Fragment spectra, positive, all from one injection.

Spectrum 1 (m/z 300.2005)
**++++ over 50%** 89.059 [C4H9O2+ (piece *CCOCCO)] / 283.175 [C12H27O7+ (NH3 lost)]
**+++ 20 to 50%** 133.085 [C6H13O3+ (piece *CCOCCOCCO)] / 177.110
**++ 5 to 20%** 81.067 / 113.133 [C8H17+] / 132.082 / 135.032 / 139.053 / 178.121 / 179.030 / 201.001 / 205.029 / 248.937 / 266.914 / 269.111 / 278.011 / 284.181
Assignment: Likely Hexaethylene glycol, OCCOCCOCCOCCOCCOCCO (C12H26O7, [M+NH4]+). Class: Organooxygen compounds. A better scan would help confirm this. Confidence 0.87. Elutes at 101 s.
Candidates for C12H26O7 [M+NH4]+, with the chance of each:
- Hexaethylene glycol, OCCOCCOCCOCCOCCOCCO, p=0.87
- something else, p=0.13

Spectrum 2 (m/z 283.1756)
**++++ over 50%** 89.058 / 133.086 [C6H13O3+] / 283.174 [precursor]
**++ 5 to 20%** 79.018 [C5H3O+] / 87.042 / 90.064 / 107.070 [C4H11O3+] / 177.113 [C8H17O4+] / 195.122 [C8H19O5+ (C4H8O2 lost)] / 214.856 / 221.132 / 239.150 [C10H23O6+ (C2H4O lost)] / 265.244
**+ up to 5%** 91.078 / 148.037 / 162.056 / 259.088
Assignment: The ion is C12H27O7+. Another ion of the same compound would help confirm this. Confidence 0.95. Elutes at 101 s.

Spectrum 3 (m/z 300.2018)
**++++ over 50%** 283.174 [C12H27O7+ (NH3 lost)]
**+++ 20 to 50%** 89.060 [C4H9O2+] / 133.085 [C6H13O3+]
**++ 5 to 20%** 90.064 / 195.128 / 284.144 / 284.183
**+ up to 5%** 156.989
Assignment: [M+NH4]+ of C12H26O7; best candidate, uncertain: Hexaethylene glycol, OCCOCCOCCOCCOCCOCCO. Another ion of the same compound would help confirm this. Confidence 0.54. Elutes at 101 s.

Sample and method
Organism: Homo sapiens
Instrument: impact
Study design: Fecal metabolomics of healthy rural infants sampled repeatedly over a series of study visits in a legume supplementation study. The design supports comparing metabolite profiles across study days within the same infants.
This injection: extract: ethanol-water (9:1); material: feces; clinical group: healthy; method: C18 reverse phase, ESI positive, Maxis Impact HD; time: day 18
Data set: Malawi Legume Study
Repository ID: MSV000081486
